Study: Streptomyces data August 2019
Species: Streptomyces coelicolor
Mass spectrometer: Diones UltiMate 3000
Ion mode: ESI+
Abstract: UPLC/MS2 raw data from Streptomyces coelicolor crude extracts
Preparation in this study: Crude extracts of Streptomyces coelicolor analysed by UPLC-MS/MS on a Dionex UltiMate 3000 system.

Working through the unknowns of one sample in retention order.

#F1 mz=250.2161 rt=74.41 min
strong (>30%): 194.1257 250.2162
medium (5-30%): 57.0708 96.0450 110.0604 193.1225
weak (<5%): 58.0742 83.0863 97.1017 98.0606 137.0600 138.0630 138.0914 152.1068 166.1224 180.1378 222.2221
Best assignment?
By mass alone: 110.0604 C6H8NO+.

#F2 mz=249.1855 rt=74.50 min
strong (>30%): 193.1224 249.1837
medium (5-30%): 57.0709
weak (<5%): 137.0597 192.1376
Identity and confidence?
[M+H]+ of C16H24O2, probably 3',5'-Bis(tert-butyl)-4'-hydroxyacetophenone, CC(=O)c1cc(C(C)(C)C)c(O)c(C(C)(C)C)c1.
Peak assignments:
  57.0709 = C4H9+ (piece *C(C)(C)C)
  137.0597 = C8H9O2+ (C8H16 lost)
  193.1224 = C12H17O2+ (piece *c1cc(C(C)=O)cc(C(C)(C)C)c1O)
  249.1837 = precursor
Structure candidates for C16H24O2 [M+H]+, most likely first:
  0.76 3',5'-Bis(tert-butyl)-4'-hydroxyacetophenone, CC(=O)c1cc(C(C)(C)C)c(O)c(C(C)(C)C)c1
  0.03 1-(3,5-ditert-butyl-2-hydroxyphenyl)ethanone, CC(=O)c1cc(C(C)(C)C)cc(C(C)(C)C)c1O
  0.03 7-tert-butyl-2,2,8-trimethyl-3,4-dihydrochromen-6-ol, Cc1c2c(cc(O)c1C(C)(C)C)CCC(C)(C)O2
  0.18 other

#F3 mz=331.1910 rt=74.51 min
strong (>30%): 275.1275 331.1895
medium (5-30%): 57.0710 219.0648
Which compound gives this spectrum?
Likely formula C20H26O4 ([M+H]+, ion C20H27O4+).
Peak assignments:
  219.0648 = C12H11O4+ (C8H16 lost)
  275.1275 = C16H19O4+ (C4H8 lost)
  331.1895 = precursor

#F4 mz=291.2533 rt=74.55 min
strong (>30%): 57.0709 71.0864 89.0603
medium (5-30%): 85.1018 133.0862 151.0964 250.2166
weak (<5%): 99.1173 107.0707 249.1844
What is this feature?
Tentatively 2-[2-(2-decoxyethoxy)ethoxy]ethanol, CCCCCCCCCCOCCOCCOCCO or a related isomer (C16H34O4, [M+H]+). Likely class: Organooxygen compounds.
Peak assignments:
  57.0709 = C4H9+
  71.0864 = C5H11+
  85.1018 = C6H13+
  107.0707 = C4H11O3+ (C12H24O lost)
  151.0964 = C6H15O4+ (C10H20 lost)
Structure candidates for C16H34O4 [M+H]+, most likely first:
  0.53 2-[2-(2-decoxyethoxy)ethoxy]ethanol, CCCCCCCCCCOCCOCCOCCO
  0.04 2-[2-(2-decan-2-yloxyethoxy)ethoxy]ethanol, CCCCCCCCC(C)OCCOCCOCCO
  0.43 other

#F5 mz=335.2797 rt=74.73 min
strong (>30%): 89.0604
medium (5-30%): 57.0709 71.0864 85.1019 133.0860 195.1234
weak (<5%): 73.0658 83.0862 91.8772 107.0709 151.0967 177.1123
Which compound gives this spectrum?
Tentatively 2-[2-[2-(2-decoxyethoxy)ethoxy]ethoxy]ethanol, CCCCCCCCCCOCCOCCOCCOCCO or a related isomer (C18H38O5, [M+H]+). Likely class: Organooxygen compounds.
Peak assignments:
  57.0709 = C4H9+
  71.0864 = C5H11+
  85.1019 = C6H13+
  107.0709 = C4H11O3+
  195.1234 = C8H19O5+ (C10H20 lost)
Structure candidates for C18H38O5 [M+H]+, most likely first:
  0.70 2-[2-[2-(2-decoxyethoxy)ethoxy]ethoxy]ethanol, CCCCCCCCCCOCCOCCOCCOCCO
  0.30 other

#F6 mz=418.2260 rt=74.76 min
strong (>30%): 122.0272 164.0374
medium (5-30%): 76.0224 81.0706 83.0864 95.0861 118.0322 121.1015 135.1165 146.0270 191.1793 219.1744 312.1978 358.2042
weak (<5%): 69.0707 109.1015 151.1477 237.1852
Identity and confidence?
Best ion formula, uncertain: C20H36NO6S+.
Peak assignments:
  69.0707 = C5H9+
  76.0224 = C2H6NS+
  81.0706 = C6H9+
  83.0864 = C6H11+
  95.0861 = C7H11+
  109.1015 = C8H13+
  118.0322 = C4H8NOS+
  121.1015 = C9H13+
  122.0272 = C3H8NO2S+
  135.1165 = C10H15+
  146.0270 = C5H8NO2S+
  151.1477 = C11H19+
  164.0374 = C5H10NO3S+
  191.1793 = C14H23+
  219.1744 = C15H23O+ (C5H13NO5S lost)
  237.1852 = C15H25O2+ (C5H11NO4S lost)
  358.2042 = C18H32NO4S+ (C2H4O2 lost)

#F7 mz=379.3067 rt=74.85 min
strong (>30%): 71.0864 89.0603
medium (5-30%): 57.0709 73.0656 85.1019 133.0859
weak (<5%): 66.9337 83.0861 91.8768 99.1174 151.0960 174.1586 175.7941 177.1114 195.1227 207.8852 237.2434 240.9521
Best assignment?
Tentatively 2-[2-[2-[2-(2-decoxyethoxy)ethoxy]ethoxy]ethoxy]ethanol, CCCCCCCCCCOCCOCCOCCOCCOCCO or a related isomer (C20H42O6, [M+H]+). Likely class: Organooxygen compounds.
Peak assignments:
  57.0709 = C4H9+
  71.0864 = C5H11+
  73.0656 = C4H9O+
  85.1019 = C6H13+
  89.0603 = C4H9O2+
  133.0859 = C6H13O3+
  177.1114 = C8H17O4+
Structure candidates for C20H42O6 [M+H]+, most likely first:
  0.62 2-[2-[2-[2-(2-decoxyethoxy)ethoxy]ethoxy]ethoxy]ethanol, CCCCCCCCCCOCCOCCOCCOCCOCCO
  0.03 CCCCCCC(C)CCOCCOCCOCCOCCOCCO
  0.35 other

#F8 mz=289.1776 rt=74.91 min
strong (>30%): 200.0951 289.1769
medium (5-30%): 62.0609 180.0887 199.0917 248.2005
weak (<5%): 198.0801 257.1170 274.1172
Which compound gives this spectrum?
Best ion formula, uncertain: C16H26NaO3+. Another ion of the same compound would help confirm this.

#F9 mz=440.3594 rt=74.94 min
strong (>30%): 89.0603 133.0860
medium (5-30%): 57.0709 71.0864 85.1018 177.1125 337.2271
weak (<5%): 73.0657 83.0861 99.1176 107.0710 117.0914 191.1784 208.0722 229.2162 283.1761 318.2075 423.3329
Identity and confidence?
Tentatively CCCCCCCCCCOCCOCCOCCOCCOCCOCCO or a related isomer (C22H46O7, [M+NH4]+). Likely class: Organooxygen compounds.
Peak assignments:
  57.0709 = C4H9+
  71.0864 = C5H11+
  85.1018 = C6H13+
  89.0603 = C4H9O2+
  133.0860 = C6H13O3+
  177.1125 = C8H17O4+
Structure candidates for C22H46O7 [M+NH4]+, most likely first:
  0.62 CCCCCCCCCCOCCOCCOCCOCCOCCOCCO
  0.06 CC(C)CCCCCCCOCCOCCOCCOCCOCCOCCO
  0.32 other

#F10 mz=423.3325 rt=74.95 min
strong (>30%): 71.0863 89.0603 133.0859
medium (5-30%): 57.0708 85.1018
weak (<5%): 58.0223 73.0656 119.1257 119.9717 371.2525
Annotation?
Tentatively CCCCCCCCCCOCCOCCOCCOCCOCCOCCO or a related isomer (C22H46O7, [M+H]+).
Peak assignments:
  57.0708 = C4H9+
  71.0863 = C5H11+
  73.0656 = C4H9O+
  85.1018 = C6H13+
  89.0603 = C4H9O2+
  133.0859 = C6H13O3+
Structure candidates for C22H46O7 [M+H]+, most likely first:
  0.59 CCCCCCCCCCOCCOCCOCCOCCOCCOCCO
  0.41 other

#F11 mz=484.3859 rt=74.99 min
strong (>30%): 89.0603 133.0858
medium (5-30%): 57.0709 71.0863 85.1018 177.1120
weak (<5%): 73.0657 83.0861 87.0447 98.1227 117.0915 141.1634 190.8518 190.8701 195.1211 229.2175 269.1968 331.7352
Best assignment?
Tentatively CCCCCCCCCCOCCOCCOCCOCCOCCOCCOCCO or a related isomer (C24H50O8, [M+NH4]+).
Peak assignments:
  57.0709 = C4H9+
  71.0863 = C5H11+
  73.0657 = C4H9O+
  85.1018 = C6H13+
  87.0447 = C4H7O2+
  89.0603 = C4H9O2+
  133.0858 = C6H13O3+
  141.1634 = C10H21+
  177.1120 = C8H17O4+
Structure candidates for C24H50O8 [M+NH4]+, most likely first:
  0.66 CCCCCCCCCCOCCOCCOCCOCCOCCOCCOCCO
  0.34 other

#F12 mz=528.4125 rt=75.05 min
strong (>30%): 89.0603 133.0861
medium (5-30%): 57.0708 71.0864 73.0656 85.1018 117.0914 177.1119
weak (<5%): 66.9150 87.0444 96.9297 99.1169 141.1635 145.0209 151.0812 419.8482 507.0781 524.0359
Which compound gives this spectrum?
[M+NH4]+ of C26H54O9; probably CCCCCCCCCCOCCOCCOCCOCCOCCOCCOCCOCCO or a near isomer. Likely class: Organooxygen compounds.
Peak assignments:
  57.0708 = C4H9+
  71.0864 = C5H11+
  73.0656 = C4H9O+
  85.1018 = C6H13+
  87.0444 = C4H7O2+
  89.0603 = C4H9O2+
  117.0914 = C6H13O2+
  133.0861 = C6H13O3+
  177.1119 = C8H17O4+
Structure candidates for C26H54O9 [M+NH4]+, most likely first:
  0.70 CCCCCCCCCCOCCOCCOCCOCCOCCOCCOCCOCCO
  0.30 other

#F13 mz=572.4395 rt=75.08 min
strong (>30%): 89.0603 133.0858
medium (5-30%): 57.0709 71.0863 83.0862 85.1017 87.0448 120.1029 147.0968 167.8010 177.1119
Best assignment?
Tentatively CCCCCCCCCCOCCOCCOCCOCCOCCOCCOCCOCCOCCO or a related isomer (C28H58O10, [M+NH4]+). Likely class: Organooxygen compounds.
Peak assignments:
  57.0709 = C4H9+
  71.0863 = C5H11+
  83.0862 = C6H11+
  85.1017 = C6H13+
  87.0448 = C4H7O2+
  89.0603 = C4H9O2+
  133.0858 = C6H13O3+
  177.1119 = C8H17O4+
Structure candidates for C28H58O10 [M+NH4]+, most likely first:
  0.52 CCCCCCCCCCOCCOCCOCCOCCOCCOCCOCCOCCOCCO
  0.04 CC(C)CCCCCCCOCCOCCOCCOCCOCCOCCOCCOCCOCCO
  0.44 other

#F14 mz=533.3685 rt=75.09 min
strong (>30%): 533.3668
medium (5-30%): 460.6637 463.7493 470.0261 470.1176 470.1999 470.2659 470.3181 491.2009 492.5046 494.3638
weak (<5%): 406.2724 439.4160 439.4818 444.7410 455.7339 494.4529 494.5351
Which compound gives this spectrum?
The ion is C26H54NaO9+. Another ion of the same compound would help confirm this.

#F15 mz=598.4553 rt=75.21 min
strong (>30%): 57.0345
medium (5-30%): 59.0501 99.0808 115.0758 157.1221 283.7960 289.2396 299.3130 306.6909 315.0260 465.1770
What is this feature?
By mass alone: 157.1221 C9H17O2+, 115.0758 C6H11O2+, 99.0808 C6H11O+.
